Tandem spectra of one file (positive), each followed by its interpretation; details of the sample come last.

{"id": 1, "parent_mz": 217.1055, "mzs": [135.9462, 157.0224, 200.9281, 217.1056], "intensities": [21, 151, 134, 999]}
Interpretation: Likely inorganic or metal-containing ion. This scan alone may not settle the call. Elutes at 8.7 min.

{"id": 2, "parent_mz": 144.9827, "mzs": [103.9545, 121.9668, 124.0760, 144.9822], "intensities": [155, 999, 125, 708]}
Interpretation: Best ion formula, uncertain: C5H2N2NaS+. This scan alone may not settle the call. Much of the strong signal is not assigned to this ion. Elutes at 8.7 min.

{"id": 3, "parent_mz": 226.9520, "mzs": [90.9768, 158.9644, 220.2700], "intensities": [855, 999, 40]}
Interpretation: Likely salt cluster ion: C3HO4F3Na3+. This scan alone may not settle the call. Elutes at 8.7 min.

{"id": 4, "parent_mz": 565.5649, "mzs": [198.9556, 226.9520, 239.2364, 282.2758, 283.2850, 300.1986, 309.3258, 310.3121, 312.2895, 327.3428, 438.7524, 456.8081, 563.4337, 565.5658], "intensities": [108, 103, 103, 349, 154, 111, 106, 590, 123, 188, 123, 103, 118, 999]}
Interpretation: The ion is C36H73N2O2+. This scan alone may not settle the call. Elutes at 8.7 min.

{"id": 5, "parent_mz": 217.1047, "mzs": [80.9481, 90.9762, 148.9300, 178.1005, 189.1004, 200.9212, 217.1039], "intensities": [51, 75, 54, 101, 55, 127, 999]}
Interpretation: Likely inorganic or metal-containing ion. This scan alone may not settle the call. Elutes at 8.8 min.

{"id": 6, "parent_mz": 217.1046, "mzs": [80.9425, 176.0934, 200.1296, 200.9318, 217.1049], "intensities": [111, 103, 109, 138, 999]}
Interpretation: Likely inorganic or metal-containing ion. This scan alone may not settle the call. Elutes at 8.8 min.

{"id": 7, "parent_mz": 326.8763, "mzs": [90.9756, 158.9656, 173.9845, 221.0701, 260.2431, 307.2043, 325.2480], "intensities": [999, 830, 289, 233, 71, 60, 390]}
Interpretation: Likely salt cluster ion: C2H4O4Cl2F3Na3K+. This scan alone may not settle the call. Elutes at 9.1 min.

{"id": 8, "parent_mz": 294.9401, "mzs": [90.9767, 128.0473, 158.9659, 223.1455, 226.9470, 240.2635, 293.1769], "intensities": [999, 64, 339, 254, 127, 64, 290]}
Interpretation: Likely inorganic or metal-containing ion. Elutes at 9.1 min.

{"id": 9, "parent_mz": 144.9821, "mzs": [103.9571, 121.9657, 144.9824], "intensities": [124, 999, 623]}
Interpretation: Best ion formula, uncertain: C5H2N2NaS+. This scan alone may not settle the call. Much of the strong signal is not assigned to this ion. Elutes at 9.3 min.

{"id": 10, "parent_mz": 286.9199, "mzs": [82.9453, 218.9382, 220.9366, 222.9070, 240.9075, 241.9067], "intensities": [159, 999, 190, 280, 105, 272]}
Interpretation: Likely inorganic or metal-containing ion. This scan alone may not settle the call. Elutes at 9.3 min.

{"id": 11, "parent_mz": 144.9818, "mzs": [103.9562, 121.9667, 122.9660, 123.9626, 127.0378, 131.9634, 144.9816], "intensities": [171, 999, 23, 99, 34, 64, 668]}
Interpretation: Likely inorganic or metal-containing ion. Elutes at 9.3 min.

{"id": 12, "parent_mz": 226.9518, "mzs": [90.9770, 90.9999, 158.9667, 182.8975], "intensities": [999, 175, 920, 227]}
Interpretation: Likely salt cluster ion: C3HO4F3Na3+. Elutes at 9.3 min.

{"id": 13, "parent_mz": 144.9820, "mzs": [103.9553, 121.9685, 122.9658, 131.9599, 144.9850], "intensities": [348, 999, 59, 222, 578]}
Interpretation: Likely inorganic or metal-containing ion. Elutes at 9.3 min.

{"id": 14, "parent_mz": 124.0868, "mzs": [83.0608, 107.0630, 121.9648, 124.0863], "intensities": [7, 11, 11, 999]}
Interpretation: The ion is C6H10N3+. Elutes at 9.4 min.

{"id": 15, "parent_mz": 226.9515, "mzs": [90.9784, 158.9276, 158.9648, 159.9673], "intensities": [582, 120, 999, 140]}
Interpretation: Likely inorganic or metal-containing ion. Elutes at 9.4 min.

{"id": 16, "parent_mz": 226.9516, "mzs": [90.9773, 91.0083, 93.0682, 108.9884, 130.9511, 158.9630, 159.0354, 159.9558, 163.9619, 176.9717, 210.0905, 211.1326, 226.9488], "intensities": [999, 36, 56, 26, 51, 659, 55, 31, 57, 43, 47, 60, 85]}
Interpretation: Likely salt cluster ion: C3H3O6Na4+. This scan alone may not settle the call. Elutes at 9.5 min.

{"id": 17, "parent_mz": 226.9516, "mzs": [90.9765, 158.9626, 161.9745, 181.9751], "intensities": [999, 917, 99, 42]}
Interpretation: Likely inorganic or metal-containing ion. Elutes at 9.6 min.

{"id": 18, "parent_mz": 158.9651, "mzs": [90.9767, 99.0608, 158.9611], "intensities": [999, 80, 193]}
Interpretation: Likely inorganic or metal-containing ion. Elutes at 9.6 min.

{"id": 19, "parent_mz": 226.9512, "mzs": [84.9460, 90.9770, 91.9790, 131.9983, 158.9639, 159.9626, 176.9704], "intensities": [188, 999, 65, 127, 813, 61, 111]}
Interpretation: Likely salt cluster ion: C3HO4F3Na3+. This scan alone may not settle the call. Elutes at 9.6 min.

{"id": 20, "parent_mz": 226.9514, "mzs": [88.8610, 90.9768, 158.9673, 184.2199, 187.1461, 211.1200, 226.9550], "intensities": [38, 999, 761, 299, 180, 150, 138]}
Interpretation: Likely salt cluster ion: C3HO4F3Na3+. This scan alone may not settle the call. Elutes at 9.7 min.

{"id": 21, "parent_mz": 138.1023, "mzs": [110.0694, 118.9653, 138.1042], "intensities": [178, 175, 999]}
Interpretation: Best ion formula, uncertain: C7H12N3+. This scan alone may not settle the call. Elutes at 9.8 min.

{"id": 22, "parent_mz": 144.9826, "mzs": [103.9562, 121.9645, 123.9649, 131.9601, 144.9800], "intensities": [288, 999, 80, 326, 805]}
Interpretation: Likely chromium adduct ion: CrC2H7NO3+. Elutes at 9.8 min.

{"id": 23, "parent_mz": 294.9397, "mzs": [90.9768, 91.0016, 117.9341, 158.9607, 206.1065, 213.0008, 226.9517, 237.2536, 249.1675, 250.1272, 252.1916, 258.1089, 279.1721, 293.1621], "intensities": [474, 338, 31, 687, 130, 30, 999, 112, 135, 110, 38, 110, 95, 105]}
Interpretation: Likely inorganic or metal-containing ion. Elutes at 9.9 min.

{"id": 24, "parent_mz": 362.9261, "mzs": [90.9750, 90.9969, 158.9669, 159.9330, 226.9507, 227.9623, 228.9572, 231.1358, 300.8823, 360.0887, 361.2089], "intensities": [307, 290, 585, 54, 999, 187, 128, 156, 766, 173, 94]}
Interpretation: Likely inorganic or metal-containing ion. This scan alone may not settle the call. Elutes at 9.9 min.

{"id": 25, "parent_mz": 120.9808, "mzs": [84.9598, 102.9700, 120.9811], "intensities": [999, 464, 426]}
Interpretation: Neutral losses: H2O to 102.9700, 2 H2O to 84.9598. Formula: undetermined. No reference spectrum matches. Elutes at 10.0 min.

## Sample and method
Source: Homo sapiens
Mass spectrometer: maXis
Extract: ethanol-water 1:1
Material: facial skin swab
Clinical group: healthy
Method: C18 reverse phase, ESI positive, maXis
Dataset: Shiseido skin samples
Tags: skin, beauty products
